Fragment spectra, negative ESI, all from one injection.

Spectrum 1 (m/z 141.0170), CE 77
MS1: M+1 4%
1. 59.0139/999 (C2H3O2-)
2. 93.7604/33
Interpretation: Ion formula probably C4H6NaO4-. This ion alone may not settle the call. Elutes at 19.6 min.

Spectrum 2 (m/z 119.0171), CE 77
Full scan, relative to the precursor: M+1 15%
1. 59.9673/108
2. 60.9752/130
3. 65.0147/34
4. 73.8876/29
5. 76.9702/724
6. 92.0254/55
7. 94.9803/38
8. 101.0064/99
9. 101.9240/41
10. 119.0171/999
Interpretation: Losses from the precursor: H2O to 101.0064, C3H6 to 76.9702. Elutes at 19.6 min.

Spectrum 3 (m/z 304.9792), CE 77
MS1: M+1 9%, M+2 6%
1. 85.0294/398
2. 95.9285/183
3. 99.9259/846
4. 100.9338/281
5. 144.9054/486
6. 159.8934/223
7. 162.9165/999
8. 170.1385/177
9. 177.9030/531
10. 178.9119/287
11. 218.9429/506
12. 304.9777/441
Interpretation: Likely inorganic or metal-containing ion. Elutes at 19.6 min.

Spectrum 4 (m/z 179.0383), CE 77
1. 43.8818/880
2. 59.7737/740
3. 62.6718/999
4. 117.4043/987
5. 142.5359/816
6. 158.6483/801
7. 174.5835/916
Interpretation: Composition C6H11O4S-; not identified further. This scan alone may not settle the call. Much of the strong signal is not assigned to this ion. Elutes at 19.6 min.

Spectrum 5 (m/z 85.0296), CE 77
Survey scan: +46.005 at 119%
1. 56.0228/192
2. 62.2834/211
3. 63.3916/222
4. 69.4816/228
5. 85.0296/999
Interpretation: Ion formula probably C4H5O2-. This scan alone may not settle the call. Elutes at 19.6 min.

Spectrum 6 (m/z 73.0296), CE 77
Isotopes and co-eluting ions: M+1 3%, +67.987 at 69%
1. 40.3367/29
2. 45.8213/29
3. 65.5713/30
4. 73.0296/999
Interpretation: Ion formula probably C3H5O2-. This scan alone may not settle the call. Elutes at 19.6 min.

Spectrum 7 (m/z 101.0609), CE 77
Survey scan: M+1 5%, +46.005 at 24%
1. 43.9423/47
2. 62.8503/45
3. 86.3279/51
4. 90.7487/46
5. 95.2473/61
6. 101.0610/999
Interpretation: Composition C5H9O2-; not identified further. This scan alone may not settle the call. Elutes at 19.6 min.

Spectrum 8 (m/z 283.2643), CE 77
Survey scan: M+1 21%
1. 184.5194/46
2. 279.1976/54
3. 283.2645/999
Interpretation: Composition C18H35O2-; not identified further. This scan alone may not settle the call. Elutes at 19.6 min.

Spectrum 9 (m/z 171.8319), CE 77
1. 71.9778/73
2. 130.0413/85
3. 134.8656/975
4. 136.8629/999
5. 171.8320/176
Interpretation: Likely inorganic or metal-containing ion. This scan alone may not settle the call. Elutes at 19.6 min.

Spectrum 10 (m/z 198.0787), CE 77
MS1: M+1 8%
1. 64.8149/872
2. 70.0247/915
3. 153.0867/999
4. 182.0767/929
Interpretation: Composition C10H8N5-; not identified further. This scan alone may not settle the call. Much of the strong signal is not assigned to this ion. Elutes at 19.6 min.

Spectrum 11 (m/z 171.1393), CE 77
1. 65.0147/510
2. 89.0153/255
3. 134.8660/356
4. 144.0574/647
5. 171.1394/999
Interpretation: Composition C10H19O2-; not identified further. This scan alone may not settle the call. The spectrum may be mixed. Elutes at 19.6 min.

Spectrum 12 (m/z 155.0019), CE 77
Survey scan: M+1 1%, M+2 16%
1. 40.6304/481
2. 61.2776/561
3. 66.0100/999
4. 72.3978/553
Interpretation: Ion formula probably C3H7O5S-. This scan alone may not settle the call. Elutes at 19.6 min.

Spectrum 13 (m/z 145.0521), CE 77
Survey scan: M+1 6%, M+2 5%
1. 118.0413/999 (C6H4N3-)
2. 131.9714/72
3. 145.0521/499 (C7H5N4- (precursor))
Interpretation: C7H5N4-; most likely C7H6N4 as [M-H]-. No structure assigned. This scan alone may not settle the call. Elutes at 19.6 min.
Structure candidates for C7H6N4 [M-H]-, most likely first: 2-[2-(cyanomethyl)-1H-imidazol-5-yl]acetonitrile, N#CCc1cnc(CC#N)[nH]1 0.10; something else 0.90

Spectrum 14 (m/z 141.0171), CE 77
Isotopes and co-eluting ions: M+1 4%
1. 59.0139/999 (C2H3O2-)
Interpretation: Ion formula probably C4H6NaO4-. This ion alone may not settle the call. Elutes at 19.6 min.

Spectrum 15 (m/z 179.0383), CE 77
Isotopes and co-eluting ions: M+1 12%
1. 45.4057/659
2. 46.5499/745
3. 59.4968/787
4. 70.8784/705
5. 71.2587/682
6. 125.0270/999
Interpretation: Composition C6H11O4S-; not identified further. This scan alone may not settle the call. Much of the strong signal is not assigned to this ion. Elutes at 19.6 min.

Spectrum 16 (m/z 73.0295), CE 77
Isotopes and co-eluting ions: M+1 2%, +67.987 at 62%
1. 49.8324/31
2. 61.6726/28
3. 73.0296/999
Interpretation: Ion formula probably C3H5O2-. This scan alone may not settle the call. Elutes at 19.7 min.

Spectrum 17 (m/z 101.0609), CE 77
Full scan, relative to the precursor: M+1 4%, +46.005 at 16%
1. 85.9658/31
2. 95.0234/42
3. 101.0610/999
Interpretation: Composition C5H9O2-; not identified further. This scan alone may not settle the call. Elutes at 19.7 min.

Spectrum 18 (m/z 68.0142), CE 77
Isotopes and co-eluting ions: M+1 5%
1. 41.7170/21
2. 50.0037/451 (C3N-)
3. 58.0559/23
4. 68.0143/999 (C3H2NO- (precursor))
Interpretation: C3H2NO-; most likely C3H3NO as [M-H]-. No structure assigned. This scan alone may not settle the call. Elutes at 19.7 min.

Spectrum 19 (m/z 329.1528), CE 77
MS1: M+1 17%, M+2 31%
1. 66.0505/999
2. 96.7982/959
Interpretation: Ion formula probably C17H26ClO4-. This scan alone may not settle the call. Much of the strong signal is not assigned to this ion. Elutes at 19.7 min.

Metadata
Species: Escherichia coli
Mass spectrometer: Thermo Orbitrap Exploris 240
Treatment: untreated growth control
Time: 4 h
Material: bacterial cell pellet
Strain: clinical isolate
Study: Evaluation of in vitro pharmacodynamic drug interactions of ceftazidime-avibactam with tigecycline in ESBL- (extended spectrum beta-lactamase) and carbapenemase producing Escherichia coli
